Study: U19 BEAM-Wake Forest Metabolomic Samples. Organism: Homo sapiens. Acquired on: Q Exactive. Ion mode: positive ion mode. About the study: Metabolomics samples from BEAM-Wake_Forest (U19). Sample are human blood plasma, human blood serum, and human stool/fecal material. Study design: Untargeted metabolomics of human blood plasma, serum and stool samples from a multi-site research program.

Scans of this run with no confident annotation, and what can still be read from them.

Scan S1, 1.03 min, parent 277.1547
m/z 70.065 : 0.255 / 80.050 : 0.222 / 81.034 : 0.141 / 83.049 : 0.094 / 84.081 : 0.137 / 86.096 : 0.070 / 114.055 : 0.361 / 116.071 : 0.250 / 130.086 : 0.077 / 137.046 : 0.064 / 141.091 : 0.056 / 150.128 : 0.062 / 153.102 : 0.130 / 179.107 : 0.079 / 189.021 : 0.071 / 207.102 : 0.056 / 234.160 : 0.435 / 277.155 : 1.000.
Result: Best ion formula, uncertain: C15H21N2O3+. A better scan would help confirm this. Estimated probability 0.80.
Peaks: 277.155 = precursor; 207.102 = C12H15O3+ (loss of C3H6N2); 179.107 = C11H15O2+ (loss of C4H6N2O); 153.102 = C8H13N2O+; 150.128 = C10H16N+; 141.091 = C8H13O2+; 130.086 = C6H12NO2+; 116.071 = C5H10NO2+; 114.055 = C5H8NO2+; 86.096 = C5H12N+; 84.081 = C5H10N+; 83.049 = C5H7O+; 81.034 = C5H5O+; 80.050 = C5H6N+; 70.065 = C4H8N+

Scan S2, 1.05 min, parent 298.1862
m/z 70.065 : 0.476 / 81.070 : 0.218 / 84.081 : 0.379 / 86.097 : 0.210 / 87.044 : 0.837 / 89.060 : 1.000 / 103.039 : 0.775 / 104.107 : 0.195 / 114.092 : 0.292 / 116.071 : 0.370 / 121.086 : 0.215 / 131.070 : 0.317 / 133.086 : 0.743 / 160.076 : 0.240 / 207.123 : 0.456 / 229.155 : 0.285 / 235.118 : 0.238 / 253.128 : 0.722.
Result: Best ion formula, uncertain: C12H28NO7+. Estimated probability 0.57.
Peaks: 253.128 = C10H21O7+ (loss of C2H7N); 235.118 = C10H19O6+ (loss of C2H9NO); 207.123 = C9H19O5+ (loss of C3H9NO2); 160.076 = C10H10NO+; 133.086 = C6H13O3+; 131.070 = C6H11O3+; 121.086 = C5H13O3+; 116.071 = C5H10NO2+; 114.092 = C6H12NO+; 104.107 = C5H14NO+; 103.039 = C4H7O3+; 89.060 = C4H9O2+; 87.044 = C4H7O2+; 86.097 = C5H12N+; 84.081 = C5H10N+; 81.070 = C6H9+; 70.065 = C4H8N+

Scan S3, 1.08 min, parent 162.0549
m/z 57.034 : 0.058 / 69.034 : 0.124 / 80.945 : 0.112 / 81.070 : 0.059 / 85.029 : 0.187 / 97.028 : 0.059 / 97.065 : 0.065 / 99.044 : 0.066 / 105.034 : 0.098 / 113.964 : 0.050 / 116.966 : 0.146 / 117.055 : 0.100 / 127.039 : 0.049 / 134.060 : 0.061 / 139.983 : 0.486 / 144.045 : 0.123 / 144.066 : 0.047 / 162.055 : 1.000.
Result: Best ion formula, uncertain: C9H8NO2+.

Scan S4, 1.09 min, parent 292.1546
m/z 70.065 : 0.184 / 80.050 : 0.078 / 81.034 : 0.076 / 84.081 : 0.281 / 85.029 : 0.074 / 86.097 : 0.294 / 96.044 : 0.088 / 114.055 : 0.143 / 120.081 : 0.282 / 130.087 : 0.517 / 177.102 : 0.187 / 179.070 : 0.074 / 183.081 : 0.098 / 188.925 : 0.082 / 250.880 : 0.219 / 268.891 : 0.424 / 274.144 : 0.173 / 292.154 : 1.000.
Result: Best ion formula, uncertain: C16H22NO4+. Estimated probability 0.83.
Peaks: 292.154 = precursor; 274.144 = C16H20NO3+ (loss of H2O); 183.081 = C13H11O+; 179.070 = C10H11O3+; 130.087 = C6H12NO2+; 120.081 = C8H10N+; 114.055 = C5H8NO2+; 96.044 = C5H6NO+; 86.097 = C5H12N+; 85.029 = C4H5O2+; 84.081 = C5H10N+; 81.034 = C5H5O+; 80.050 = C5H6N+; 70.065 = C4H8N+

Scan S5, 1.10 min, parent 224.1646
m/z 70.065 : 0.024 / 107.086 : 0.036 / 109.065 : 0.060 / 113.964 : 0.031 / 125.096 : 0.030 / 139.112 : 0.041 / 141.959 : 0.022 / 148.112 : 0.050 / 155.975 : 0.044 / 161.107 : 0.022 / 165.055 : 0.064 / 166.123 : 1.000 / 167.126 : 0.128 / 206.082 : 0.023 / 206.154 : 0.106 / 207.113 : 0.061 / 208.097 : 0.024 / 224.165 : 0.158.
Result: C13H22NO2+; most likely C13H21NO2 as [M+H]+. No structure assigned. Estimated probability 0.86.
Peaks: 224.165 = precursor; 206.154 = C13H20NO+ (loss of H2O); 166.123 = C10H16NO+ (loss of C3H6O); 148.112 = C10H14N+ (loss of C3H8O2); 139.112 = C9H15O+ (loss of C4H7NO); 109.065 = C7H9O+

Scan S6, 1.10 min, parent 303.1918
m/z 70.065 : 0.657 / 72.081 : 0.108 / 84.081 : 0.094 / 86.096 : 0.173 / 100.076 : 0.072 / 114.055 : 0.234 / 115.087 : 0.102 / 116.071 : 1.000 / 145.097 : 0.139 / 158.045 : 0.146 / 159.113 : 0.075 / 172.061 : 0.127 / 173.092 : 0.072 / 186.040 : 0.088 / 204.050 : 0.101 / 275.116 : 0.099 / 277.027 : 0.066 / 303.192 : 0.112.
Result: Best ion formula, uncertain: C14H27N2O5+. Class: Carboxylic acids and derivatives. Estimated probability 0.81.
Ranked candidates for C14H26N2O5 [M+H]+: 9-[[(1S)-4-amino-1-carboxybutyl]amino]-9-oxononanoic acid, NCCCC(NC(=O)CCCCCCCC(=O)O)C(=O)O 0.20; not listed 0.80
Peaks: 303.192 = precursor; 173.092 = C7H13N2O3+; 172.061 = C7H10NO4+; 159.113 = C7H15N2O2+; 158.045 = C6H8NO4+; 145.097 = C6H13N2O2+; 116.071 = C5H10NO2+; 115.087 = C5H11N2O+; 114.055 = C5H8NO2+; 100.076 = C5H10NO+; 86.096 = C5H12N+; 84.081 = C5H10N+; 72.081 = C4H10N+; 70.065 = C4H8N+

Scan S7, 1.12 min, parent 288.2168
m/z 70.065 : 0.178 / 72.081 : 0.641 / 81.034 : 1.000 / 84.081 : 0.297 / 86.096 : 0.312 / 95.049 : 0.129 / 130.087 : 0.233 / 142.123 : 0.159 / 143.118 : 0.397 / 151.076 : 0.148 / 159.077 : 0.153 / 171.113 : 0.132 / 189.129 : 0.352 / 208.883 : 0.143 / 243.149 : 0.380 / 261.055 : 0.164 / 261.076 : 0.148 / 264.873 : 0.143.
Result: Best ion formula, uncertain: C15H30NO4+. Estimated probability 0.77.
Peaks: 189.129 = C13H17O+ (loss of C2H13NO3); 151.076 = C9H11O2+; 142.123 = C8H16NO+; 130.087 = C6H12NO2+; 95.049 = C6H7O+; 86.096 = C5H12N+; 84.081 = C5H10N+; 81.034 = C5H5O+; 72.081 = C4H10N+; 70.065 = C4H8N+

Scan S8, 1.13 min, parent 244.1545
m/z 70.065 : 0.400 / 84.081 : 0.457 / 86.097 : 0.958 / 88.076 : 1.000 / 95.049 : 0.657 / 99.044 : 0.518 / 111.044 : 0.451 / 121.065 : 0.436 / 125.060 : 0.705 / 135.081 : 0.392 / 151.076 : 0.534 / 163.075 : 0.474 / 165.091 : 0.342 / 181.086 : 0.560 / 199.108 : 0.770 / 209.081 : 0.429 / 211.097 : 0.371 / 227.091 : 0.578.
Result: Best ion formula, uncertain: C12H22NO4+. Estimated probability 0.83.
Peaks: 181.086 = C10H13O3+ (loss of C2H9NO); 165.091 = C10H13O2+ (loss of C2H9NO2); 163.075 = C10H11O2+ (loss of C2H11NO2); 151.076 = C9H11O2+ (loss of C3H11NO2); 135.081 = C9H11O+; 125.060 = C7H9O2+; 121.065 = C8H9O+; 111.044 = C6H7O2+; 99.044 = C5H7O2+; 95.049 = C6H7O+
